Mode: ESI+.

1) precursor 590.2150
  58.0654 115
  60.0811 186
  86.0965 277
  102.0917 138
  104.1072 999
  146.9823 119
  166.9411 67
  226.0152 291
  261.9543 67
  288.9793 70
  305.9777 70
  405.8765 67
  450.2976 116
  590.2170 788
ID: Small ions: 104.1072 C5H14NO+, 102.0917 C5H12NO+, 86.0965 C5H12N+, 60.0811 C3H10N+, 58.0654 C3H8N+. Formula: undetermined. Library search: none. Observed at 7.0 min.

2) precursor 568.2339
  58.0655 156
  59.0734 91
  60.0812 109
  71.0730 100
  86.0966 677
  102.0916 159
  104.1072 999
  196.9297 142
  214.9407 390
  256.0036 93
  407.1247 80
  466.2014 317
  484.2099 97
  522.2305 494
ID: Small ions: 104.1072 C5H14NO+, 86.0966 C5H12N+, 60.0812 C3H10N+, 58.0655 C3H8N+. Formula: undetermined. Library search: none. Observed at 7.0 min.

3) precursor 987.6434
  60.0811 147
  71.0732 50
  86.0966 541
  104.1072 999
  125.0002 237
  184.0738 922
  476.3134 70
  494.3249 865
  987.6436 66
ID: Tentative composition C48H97N2O14P2+. Class: Glycerophospholipids. Observed at 7.2 min.
Assigned peaks: 60.0811: C3H10N+; 86.0966: C5H12N+; 104.1072: C5H14NO+; 125.0002: C2H6O4P+; 184.0738: C5H15NO4P+; 476.3134: C24H47NO6P+; 987.6436: C48H97N2O14P2+ (precursor)

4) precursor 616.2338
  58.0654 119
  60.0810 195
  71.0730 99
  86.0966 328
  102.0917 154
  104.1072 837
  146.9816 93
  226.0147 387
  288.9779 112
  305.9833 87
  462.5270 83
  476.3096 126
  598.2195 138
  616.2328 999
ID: Small ions: 104.1072 C5H14NO+, 102.0917 C5H12NO+, 86.0966 C5H12N+, 60.0810 C3H10N+, 58.0654 C3H8N+. Formula: undetermined. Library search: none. Observed at 7.2 min.

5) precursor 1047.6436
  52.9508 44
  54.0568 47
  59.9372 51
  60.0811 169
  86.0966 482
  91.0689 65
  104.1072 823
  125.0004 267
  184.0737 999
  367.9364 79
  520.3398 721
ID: Small ions: 104.1072 C5H14NO+, 86.0966 C5H12N+, 60.0811 C3H10N+. Formula: undetermined. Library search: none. Observed at 7.4 min.

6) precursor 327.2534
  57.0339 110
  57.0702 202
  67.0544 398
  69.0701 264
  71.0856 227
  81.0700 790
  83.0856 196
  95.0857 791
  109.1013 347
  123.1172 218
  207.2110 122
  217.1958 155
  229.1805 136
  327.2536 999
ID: Likely formula C19H34O4 ([M+H]+, ion C19H35O4+). Observed at 7.4 min.
Assigned peaks: 57.0339: C3H5O+; 57.0702: C4H9+; 67.0544: C5H7+; 69.0701: C5H9+; 71.0856: C5H11+; 81.0700: C6H9+; 83.0856: C6H11+; 95.0857: C7H11+; 109.1013: C8H13+; 123.1172: C9H15+; 207.2110: C15H27+ (C4H8O4 lost); 217.1958: C16H25+ (C3H10O4 lost); 229.1805: C13H25O3+ (C6H10O lost); 327.2536: C19H35O4+ (precursor)

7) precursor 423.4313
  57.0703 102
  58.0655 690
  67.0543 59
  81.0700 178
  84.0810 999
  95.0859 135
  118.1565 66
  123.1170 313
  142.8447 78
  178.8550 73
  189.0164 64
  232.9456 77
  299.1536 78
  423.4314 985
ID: Likely N-(2,2,6,6-tetramethylpiperidin-4-yl)octadecanamide, CCCCCCCCCCCCCCCCCC(=O)NC1CC(C)(C)NC(C)(C)C1 or a close isomer (C27H54N2O, [M+H]+). Class: Fatty Acyls. Observed at 7.5 min.
Possible structures for C27H54N2O [M+H]+ (probability): N-(2,2,6,6-tetramethylpiperidin-4-yl)octadecanamide, CCCCCCCCCCCCCCCCCC(=O)NC1CC(C)(C)NC(C)(C)C1 76%; something else 24%
Assigned peaks: 57.0703: C4H9+; 58.0655: C3H8N+; 67.0543: C5H7+; 81.0700: C6H9+; 84.0810: C5H10N+; 95.0859: C7H11+; 123.1170: C9H15+; 423.4314: C27H55N2O+ (precursor)

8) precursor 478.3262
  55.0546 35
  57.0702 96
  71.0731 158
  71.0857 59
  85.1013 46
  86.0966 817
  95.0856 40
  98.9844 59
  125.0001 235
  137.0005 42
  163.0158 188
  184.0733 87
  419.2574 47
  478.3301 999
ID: Small ions: 86.0966 C5H12N+, 85.1013 C6H13+, 71.0857 C5H11+, 57.0702 C4H9+. Formula: undetermined. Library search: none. Observed at 7.6 min.

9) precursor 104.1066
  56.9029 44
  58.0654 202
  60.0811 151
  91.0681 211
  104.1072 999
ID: Ion formula C5H14NO+; adduct and structure open. Class: Organonitrogen compounds. Possibly formed in the source. Observed at 7.6 min.
Assigned peaks: 58.0654: C3H8N+ (C2H6O lost); 60.0811: C3H10N+ (C2H4O lost); 104.1072: C5H14NO+ (precursor)

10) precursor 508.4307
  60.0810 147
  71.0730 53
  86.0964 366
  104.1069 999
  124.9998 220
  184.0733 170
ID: Small ions: 104.1069 C5H14NO+, 86.0964 C5H12N+, 60.0810 C3H10N+. Formula: undetermined. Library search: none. Observed at 7.9 min.

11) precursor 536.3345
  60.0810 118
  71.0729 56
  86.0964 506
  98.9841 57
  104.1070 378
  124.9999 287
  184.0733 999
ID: Tentatively the lipid LPC 18:2;O (C26H50NO8P, [M+H]+). Observed at 8.0 min.
Assigned peaks: 60.0810: C3H10N+; 86.0964: C5H12N+; 98.9841: H4O4P+; 104.1070: C5H14NO+; 124.9999: C2H6O4P+; 184.0733: C5H15NO4P+

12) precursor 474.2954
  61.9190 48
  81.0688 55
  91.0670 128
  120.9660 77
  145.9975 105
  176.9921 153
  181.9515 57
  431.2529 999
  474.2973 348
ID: Tentatively the lipid LPE O-17:1 (C22H46NO6P, [M+Na]+). Observed at 8.0 min.
Assigned peaks: 145.9975: C2H6NNaO3P+; 176.9921: C3H7NaO5P+; 431.2529: C20H41NaO6P+ (C2H5N lost); 474.2973: C22H46NNaO6P+ (precursor)

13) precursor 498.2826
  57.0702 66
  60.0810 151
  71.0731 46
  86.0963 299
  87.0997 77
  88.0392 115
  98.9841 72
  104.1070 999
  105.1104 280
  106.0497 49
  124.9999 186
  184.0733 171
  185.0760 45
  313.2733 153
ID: Tentatively the lipid LPS 16:0 (C22H44NO9P, [M+H]+). Observed at 8.1 min.
Assigned peaks: 57.0702: C4H9+; 60.0810: C3H10N+; 86.0963: C5H12N+; 88.0392: C3H6NO2+; 98.9841: H4O4P+; 104.1070: C5H14NO+; 106.0497: C3H8NO3+; 124.9999: C2H6O4P+; 184.0733: C5H15NO4P+; 313.2733: C19H37O3+ (C3H8NO6P lost)

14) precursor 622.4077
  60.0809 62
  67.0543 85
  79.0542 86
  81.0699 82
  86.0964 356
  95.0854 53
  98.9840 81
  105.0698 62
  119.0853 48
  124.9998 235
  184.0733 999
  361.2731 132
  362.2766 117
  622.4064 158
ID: Probably PC 23:1;O, C31H60NO9P, as [M+H]+. Observed at 8.1 min.
Assigned peaks: 60.0809: C3H10N+; 67.0543: C5H7+; 79.0542: C6H7+; 81.0699: C6H9+; 86.0964: C5H12N+; 95.0854: C7H11+; 98.9840: H4O4P+; 105.0698: C8H9+; 119.0853: C9H11+; 124.9998: C2H6O4P+; 184.0733: C5H15NO4P+; 622.4064: C31H61NO9P+ (precursor)

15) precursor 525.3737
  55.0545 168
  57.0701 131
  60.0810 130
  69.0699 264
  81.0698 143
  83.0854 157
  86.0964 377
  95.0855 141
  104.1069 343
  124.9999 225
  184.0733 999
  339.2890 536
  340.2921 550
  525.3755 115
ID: Ion formula C26H55NO7P+; adduct and structure open. Class: Glycerophospholipids. What was isolated is the M+1 isotope of that ion. Observed at 8.1 min.

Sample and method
Sample origin: Homo sapiens
Mass spectrometer: Q Exactive
Treatment: before Trikafta
Clinical group: cystic fibrosis
Dataset: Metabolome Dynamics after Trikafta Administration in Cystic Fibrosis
Keywords: Cystic fibrosis, TRIKAFTA
